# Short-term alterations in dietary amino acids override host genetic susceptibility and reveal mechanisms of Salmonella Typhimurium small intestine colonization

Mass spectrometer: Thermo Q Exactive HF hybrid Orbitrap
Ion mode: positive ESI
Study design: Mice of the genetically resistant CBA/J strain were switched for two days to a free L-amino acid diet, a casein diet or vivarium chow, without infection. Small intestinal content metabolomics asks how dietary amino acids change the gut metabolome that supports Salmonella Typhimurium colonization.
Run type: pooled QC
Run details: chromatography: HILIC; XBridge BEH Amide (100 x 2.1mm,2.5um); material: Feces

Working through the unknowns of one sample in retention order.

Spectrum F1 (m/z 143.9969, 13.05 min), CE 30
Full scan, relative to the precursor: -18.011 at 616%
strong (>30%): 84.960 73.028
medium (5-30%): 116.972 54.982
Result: Likely inorganic or metal-containing ion. Estimated probability 0.65.

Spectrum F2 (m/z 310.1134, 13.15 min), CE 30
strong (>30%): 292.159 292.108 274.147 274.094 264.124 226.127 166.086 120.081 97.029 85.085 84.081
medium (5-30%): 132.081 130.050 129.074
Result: Tentative composition C11H20NO9+. The spectrum may be mixed.

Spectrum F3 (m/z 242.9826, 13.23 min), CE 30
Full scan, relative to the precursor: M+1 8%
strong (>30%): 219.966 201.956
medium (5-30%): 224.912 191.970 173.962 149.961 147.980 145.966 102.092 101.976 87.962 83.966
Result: Likely inorganic or metal-containing ion. Estimated probability 0.80.

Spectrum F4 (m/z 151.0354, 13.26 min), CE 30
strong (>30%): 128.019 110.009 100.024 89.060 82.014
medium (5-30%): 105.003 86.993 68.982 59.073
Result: Probably not a sample metabolite as such: magnesium adduct ion, MgC5H7N2O2+. Estimated probability 0.60. The spectrum may be mixed.

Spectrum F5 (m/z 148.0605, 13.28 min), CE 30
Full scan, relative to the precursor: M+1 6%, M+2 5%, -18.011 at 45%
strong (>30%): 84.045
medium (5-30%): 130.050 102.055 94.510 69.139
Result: Likely glutamic acid, NC(CCC(=O)O)C(=O)O or a close isomer (C5H9NO4, [M+H]+). Estimated probability 0.75.
Possible structures for C5H9NO4 [M+H]+ (probability): 37% glutamic acid, NC(CCC(=O)O)C(=O)O | 63% other

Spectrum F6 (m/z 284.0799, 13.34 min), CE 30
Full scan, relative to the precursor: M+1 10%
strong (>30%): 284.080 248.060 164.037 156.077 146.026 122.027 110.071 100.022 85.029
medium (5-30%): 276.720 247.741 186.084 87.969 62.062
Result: Ion C9H18NO7S+, likely [M+H]+ of C9H17NO7S; structure open. Estimated probability 0.83.
Possible structures for C9H17NO7S [M+H]+ (probability): 35% O=C(O)C(CS)NC1OC(CO)C(O)C(O)C1O | 17% O=C(O)C1CSC(C(O)C(O)C(O)C(O)CO)N1 | 3% S-glucosyl-cysteine, NC(CSC1OC(CO)C(O)C(O)C1O)C(=O)O | 3% O=CC(NC(CS)C(=O)O)C(O)C(O)C(O)CO | 42% other

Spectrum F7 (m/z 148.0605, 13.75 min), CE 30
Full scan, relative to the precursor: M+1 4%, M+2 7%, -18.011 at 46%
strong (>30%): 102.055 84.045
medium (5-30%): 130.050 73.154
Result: Likely glutamic acid, NC(CCC(=O)O)C(=O)O or a close isomer (C5H9NO4, [M+H]+). Class: Carboxylic acids and derivatives. Estimated probability 0.75.
Possible structures for C5H9NO4 [M+H]+ (probability): 37% glutamic acid, NC(CCC(=O)O)C(=O)O | 63% other

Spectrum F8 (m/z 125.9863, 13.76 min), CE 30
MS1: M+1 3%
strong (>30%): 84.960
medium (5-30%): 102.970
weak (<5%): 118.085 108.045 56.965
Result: Probably not a sample metabolite as such: calcium adduct ion, CaC3H4NO2+. Estimated probability 0.65.

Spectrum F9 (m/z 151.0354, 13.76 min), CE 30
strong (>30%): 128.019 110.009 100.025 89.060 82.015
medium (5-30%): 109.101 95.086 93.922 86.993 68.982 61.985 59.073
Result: Probably not a sample metabolite as such: magnesium adduct ion, MgC5H7N2O2+. Estimated probability 0.79. The spectrum may be mixed.

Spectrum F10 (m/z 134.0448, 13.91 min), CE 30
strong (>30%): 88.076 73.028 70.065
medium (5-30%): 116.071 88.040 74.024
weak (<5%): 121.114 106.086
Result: [M+H]+ of C4H7NO4; best candidate, uncertain: Aspartic acid, NC(CC(=O)O)C(=O)O. Class: Carboxylic acids and derivatives. Estimated probability 0.63. The spectrum may be mixed.
Possible structures for C4H7NO4 [M+H]+ (probability): 63% Aspartic acid, NC(CC(=O)O)C(=O)O | 37% other

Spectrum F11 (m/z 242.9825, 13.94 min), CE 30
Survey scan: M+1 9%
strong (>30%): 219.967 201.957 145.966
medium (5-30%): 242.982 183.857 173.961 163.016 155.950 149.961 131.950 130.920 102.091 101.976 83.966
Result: Likely inorganic or metal-containing ion. Estimated probability 0.80.

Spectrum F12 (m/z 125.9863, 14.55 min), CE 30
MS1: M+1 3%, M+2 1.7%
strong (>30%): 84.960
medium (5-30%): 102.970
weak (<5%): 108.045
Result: Probably not a sample metabolite as such: calcium adduct ion, CaC3H4NO2+. Estimated probability 0.65.

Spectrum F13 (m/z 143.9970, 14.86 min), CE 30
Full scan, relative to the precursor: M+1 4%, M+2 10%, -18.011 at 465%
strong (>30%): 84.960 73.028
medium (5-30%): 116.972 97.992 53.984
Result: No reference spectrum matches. No formula scored well. Neutral losses: CH2O2 to 97.992.

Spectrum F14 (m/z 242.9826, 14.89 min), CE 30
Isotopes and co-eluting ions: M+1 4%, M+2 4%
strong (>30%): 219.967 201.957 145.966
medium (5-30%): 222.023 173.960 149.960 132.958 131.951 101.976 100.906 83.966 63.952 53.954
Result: Likely inorganic or metal-containing ion. Estimated probability 0.80.

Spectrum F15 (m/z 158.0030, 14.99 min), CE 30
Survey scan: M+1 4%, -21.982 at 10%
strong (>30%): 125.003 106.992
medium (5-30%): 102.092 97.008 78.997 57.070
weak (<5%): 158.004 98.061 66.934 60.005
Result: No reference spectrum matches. No formula scored well.

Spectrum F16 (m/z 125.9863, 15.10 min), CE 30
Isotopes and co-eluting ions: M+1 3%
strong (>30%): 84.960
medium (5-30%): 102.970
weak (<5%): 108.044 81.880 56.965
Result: Probably not a sample metabolite as such: calcium adduct ion, CaC3H4NO2+. Estimated probability 0.65.

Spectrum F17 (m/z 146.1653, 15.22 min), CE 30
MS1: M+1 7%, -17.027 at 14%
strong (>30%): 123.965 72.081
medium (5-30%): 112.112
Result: Likely spermidine, NCCCCNCCCN (C7H19N3, [M+H]+). Estimated probability 0.82.
Possible structures for C7H19N3 [M+H]+ (probability): 82% spermidine, NCCCCNCCCN | 18% other

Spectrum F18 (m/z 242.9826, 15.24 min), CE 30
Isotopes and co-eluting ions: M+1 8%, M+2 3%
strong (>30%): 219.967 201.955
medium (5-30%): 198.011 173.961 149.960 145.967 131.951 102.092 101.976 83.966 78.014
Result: Likely inorganic or metal-containing ion. Estimated probability 0.80.

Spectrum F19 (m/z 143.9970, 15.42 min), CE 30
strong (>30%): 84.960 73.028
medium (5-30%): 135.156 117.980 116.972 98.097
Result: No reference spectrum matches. No formula scored well. The spectrum may be mixed.

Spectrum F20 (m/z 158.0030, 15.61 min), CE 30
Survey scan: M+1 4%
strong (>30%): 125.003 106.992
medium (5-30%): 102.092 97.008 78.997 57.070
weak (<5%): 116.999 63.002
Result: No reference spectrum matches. No formula scored well.

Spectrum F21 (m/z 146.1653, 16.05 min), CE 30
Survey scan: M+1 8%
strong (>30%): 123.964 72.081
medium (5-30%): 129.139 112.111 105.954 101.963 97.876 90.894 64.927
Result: Likely spermidine, NCCCCNCCCN (C7H19N3, [M+H]+). Class: Organonitrogen compounds. Estimated probability 0.89.
Possible structures for C7H19N3 [M+H]+ (probability): 89% spermidine, NCCCCNCCCN | 11% other

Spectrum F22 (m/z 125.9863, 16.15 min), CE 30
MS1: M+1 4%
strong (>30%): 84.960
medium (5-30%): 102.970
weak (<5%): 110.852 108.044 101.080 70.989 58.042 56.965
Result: Probably not a sample metabolite as such: calcium adduct ion, CaC3H4NO2+. Estimated probability 0.65.

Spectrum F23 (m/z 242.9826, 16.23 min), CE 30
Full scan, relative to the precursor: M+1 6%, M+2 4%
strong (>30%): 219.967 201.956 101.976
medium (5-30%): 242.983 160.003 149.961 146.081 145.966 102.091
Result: Likely inorganic or metal-containing ion. Estimated probability 0.80.

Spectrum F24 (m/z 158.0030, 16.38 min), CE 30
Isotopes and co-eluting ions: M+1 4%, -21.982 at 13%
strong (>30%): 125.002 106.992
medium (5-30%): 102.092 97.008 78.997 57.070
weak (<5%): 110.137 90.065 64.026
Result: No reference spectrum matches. No formula scored well.

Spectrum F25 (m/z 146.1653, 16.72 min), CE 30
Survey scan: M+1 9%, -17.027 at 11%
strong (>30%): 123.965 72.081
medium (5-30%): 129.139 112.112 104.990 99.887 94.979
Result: Likely spermidine, NCCCCNCCCN (C7H19N3, [M+H]+). Estimated probability 0.81.
Possible structures for C7H19N3 [M+H]+ (probability): 81% spermidine, NCCCCNCCCN | 19% other

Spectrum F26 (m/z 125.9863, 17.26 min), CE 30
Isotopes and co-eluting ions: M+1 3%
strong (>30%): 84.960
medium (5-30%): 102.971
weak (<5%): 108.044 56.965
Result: Probably not a sample metabolite as such: calcium adduct ion, CaC3H4NO2+. Estimated probability 0.65.

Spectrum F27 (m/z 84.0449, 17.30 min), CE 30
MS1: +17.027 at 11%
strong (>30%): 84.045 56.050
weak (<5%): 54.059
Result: Tentative composition C4H6NO+. Estimated probability 0.52.

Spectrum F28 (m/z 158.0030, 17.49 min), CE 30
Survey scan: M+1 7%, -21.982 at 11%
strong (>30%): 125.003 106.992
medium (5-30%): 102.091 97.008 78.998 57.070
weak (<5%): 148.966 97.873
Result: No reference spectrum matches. No formula scored well.

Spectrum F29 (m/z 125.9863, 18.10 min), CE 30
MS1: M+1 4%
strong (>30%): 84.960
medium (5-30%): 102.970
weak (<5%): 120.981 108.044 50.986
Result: Probably not a sample metabolite as such: calcium adduct ion, CaC3H4NO2+. Estimated probability 0.65.
